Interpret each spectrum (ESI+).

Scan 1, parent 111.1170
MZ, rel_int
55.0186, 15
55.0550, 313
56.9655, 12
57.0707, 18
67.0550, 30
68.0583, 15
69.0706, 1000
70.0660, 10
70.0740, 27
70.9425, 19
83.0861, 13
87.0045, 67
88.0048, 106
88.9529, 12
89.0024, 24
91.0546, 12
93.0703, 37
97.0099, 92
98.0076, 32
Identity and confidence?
Losses from the precursor: C3H6 to 69.0706, C4H8 to 55.0550. Likely formula C8H16O ([M+H-H2O]+, ion C8H15+). This scan alone may not settle the call. Retention time: 390 s.
Candidates for C8H16O [M+H-H2O]+, with the chance of each: 1-Octen-3-ol, C=CC(O)CCCCC: 0.22 | not listed: 0.78

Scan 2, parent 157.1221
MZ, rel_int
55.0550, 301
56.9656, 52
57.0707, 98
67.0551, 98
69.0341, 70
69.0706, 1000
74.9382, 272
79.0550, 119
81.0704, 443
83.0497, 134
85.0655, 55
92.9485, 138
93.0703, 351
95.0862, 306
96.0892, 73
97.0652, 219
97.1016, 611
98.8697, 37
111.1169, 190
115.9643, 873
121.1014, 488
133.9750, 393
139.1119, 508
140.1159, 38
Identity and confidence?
Losses from the precursor: H2O to 139.1119, 2 H2O to 121.1014, CH2O2 to 111.1169, C2H4O2 to 97.1016. Peaks explained: 139.1119 C9H15O+, 121.1014 C9H13+, 97.1016 C7H13+, 93.0703 C7H9+, 81.0704 C6H9+, 69.0706 C5H9+. Likely formula C9H16O2 ([M+H]+, ion C9H17O2+). Retention time: 390 s.
Candidates for C9H16O2 [M+H]+, with the chance of each: Delta-nonalactone, CCCCC1CCCC(=O)O1: 0.10 | Allyl hexanoate, C=CCOC(=O)CCCCC: 0.08 | Hept-trans-2-en-1-yl acetate, CCCCC=CCOC(C)=O: 0.06 | 8-ethyloxocan-2-one, CCC1CCCCCC(=O)O1: 0.06 | -Nonanolactone, CCCCCC1CCC(=O)O1: 0.05 | not listed: 0.65

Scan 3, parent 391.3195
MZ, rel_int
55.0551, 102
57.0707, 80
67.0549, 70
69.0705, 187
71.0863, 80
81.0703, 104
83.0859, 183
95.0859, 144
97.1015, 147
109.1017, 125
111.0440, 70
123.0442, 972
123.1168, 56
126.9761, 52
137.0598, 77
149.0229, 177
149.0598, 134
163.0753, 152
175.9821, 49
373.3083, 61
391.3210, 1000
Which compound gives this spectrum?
Fragments: 123.0442 C7H7O2+, 69.0705 C5H9+. Likely formula C25H42O3 ([M+H]+, ion C25H43O3+). Retention time: 401 s.

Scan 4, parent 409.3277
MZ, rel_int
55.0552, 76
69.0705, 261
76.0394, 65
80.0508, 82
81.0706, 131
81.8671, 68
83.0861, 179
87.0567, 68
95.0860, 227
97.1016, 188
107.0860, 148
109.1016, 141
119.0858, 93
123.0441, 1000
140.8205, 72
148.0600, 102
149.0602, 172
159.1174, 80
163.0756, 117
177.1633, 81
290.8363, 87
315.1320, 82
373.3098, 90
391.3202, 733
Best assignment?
Small ions: 123.0441 C7H7O2+, 95.0860 C7H11+, 69.0705 C5H9+. Ranked ion formulas (unconfirmed): C23H46NaO4+, score 0.17. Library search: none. Retention time: 402 s.

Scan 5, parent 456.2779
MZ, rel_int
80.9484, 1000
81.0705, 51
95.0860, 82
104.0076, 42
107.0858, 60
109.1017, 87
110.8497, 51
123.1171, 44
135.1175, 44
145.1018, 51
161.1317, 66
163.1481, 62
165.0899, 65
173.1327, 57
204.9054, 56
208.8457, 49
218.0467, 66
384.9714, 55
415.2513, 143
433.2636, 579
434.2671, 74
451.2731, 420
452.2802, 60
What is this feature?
Small ions: 163.1481 C12H19+, 109.1017 C8H13+, 95.0860 C7H11+. No confident formula. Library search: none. Retention time: 405 s.

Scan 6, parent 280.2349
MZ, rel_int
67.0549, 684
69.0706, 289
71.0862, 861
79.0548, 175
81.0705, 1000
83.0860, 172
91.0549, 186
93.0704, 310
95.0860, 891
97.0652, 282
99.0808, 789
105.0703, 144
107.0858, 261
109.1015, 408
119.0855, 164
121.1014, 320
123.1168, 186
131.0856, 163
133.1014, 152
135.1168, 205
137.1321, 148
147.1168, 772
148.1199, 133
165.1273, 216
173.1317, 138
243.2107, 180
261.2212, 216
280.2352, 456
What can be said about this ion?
The ion is C18H31O2+. Class: Fatty Acyls. The selected precursor is its M+1 isotope peak. Retention time: 409 s.

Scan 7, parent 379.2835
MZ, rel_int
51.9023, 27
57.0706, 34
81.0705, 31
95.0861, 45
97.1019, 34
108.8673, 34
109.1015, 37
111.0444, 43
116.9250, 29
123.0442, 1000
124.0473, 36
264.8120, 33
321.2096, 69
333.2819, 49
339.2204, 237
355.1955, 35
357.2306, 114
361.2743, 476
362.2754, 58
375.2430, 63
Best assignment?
Losses from the precursor: H2O to 361.2743. Likely formula C23H38O4 ([M+H]+, ion C23H39O4+). This scan alone may not settle the call. Retention time: 413 s.

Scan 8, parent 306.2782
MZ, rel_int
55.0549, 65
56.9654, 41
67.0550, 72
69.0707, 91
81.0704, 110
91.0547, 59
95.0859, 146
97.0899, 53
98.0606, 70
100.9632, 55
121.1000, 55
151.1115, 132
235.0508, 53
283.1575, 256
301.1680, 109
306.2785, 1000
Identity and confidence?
The ion is C20H36NO+. This scan alone may not settle the call. Retention time: 419 s.

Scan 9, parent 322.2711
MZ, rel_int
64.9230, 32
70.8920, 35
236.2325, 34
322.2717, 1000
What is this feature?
The ion is C18H37NNaO2+. This ion alone may not settle the call. Retention time: 434 s.

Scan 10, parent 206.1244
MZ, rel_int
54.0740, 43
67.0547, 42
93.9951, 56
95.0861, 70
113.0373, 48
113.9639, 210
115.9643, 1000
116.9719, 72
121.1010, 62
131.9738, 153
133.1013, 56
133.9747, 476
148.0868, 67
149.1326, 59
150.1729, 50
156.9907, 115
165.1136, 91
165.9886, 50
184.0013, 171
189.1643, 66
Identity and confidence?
No confident formula. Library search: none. Retention time: 440 s.

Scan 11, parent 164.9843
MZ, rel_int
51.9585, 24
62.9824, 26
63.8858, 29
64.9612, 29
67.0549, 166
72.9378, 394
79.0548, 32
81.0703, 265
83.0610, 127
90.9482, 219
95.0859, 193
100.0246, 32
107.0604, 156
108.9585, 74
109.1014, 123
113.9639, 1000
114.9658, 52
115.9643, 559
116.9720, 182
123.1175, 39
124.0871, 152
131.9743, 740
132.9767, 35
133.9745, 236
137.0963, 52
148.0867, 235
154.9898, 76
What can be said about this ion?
Reads as iron adduct ion (FeC3H9O4+). Retention time: 440 s.

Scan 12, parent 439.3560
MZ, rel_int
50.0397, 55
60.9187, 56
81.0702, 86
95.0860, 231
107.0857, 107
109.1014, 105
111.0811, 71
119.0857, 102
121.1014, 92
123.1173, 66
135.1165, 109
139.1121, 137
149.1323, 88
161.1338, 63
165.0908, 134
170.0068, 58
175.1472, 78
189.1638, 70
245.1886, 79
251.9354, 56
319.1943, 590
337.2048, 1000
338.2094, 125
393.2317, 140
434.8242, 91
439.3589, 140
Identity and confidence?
Peaks explained: 139.1121 C9H15O+, 95.0860 C7H11+. Ion formula probably C30H47O2+. Some main peaks are unassigned, so the spectrum may be mixed. Retention time: 445 s.

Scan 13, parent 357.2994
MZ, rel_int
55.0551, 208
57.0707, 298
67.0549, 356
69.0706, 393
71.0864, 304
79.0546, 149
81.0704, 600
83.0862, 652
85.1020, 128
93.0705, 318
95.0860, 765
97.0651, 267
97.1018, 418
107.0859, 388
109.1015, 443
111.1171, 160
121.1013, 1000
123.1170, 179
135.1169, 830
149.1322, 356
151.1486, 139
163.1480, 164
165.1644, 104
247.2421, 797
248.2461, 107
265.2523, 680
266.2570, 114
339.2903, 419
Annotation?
Losses from the precursor: H2O to 339.2903. Fragments: 247.2421 C18H31+, 135.1169 C10H15+, 121.1013 C9H13+. A weak lead: MG 18:1, C21H40O4, [M+H]+. Retention time: 467 s.

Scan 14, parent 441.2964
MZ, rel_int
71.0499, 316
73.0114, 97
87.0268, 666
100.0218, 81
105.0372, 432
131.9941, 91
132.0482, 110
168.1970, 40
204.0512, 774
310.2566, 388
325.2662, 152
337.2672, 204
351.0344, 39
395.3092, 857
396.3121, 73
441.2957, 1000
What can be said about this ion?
Small ions: 71.0499 C4H7O+. Ranked ion formulas (unconfirmed): C24H45N2OS2+, score 0.12. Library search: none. Retention time: 545 s.

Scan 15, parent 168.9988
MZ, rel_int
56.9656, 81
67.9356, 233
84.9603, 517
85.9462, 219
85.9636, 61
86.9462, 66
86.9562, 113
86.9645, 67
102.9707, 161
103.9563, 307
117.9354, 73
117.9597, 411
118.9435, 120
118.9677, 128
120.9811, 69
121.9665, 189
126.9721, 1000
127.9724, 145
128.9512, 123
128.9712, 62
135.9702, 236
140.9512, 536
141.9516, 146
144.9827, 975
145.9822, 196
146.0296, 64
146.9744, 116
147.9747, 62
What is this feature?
Reads as inorganic or metal-containing ion. Retention time: 726 s.

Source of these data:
Species: Rattus norvegicus
Mass spectrometer: Q Exactive
Preparation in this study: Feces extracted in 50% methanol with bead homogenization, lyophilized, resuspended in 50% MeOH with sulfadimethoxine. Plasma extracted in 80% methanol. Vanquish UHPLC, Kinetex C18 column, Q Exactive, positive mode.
Treatment: prebiotic diet (GOS and polydextrose)
Material: feces
Strain: Sprague Dawley
Time: time point 1
Extract: methanol-water methanol-water (1:1)
Method: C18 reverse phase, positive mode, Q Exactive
Latitude and longitude as deposited: 42.06 N, 87.67 W
Study: ONR Primary - Stool and Plasma
Tags: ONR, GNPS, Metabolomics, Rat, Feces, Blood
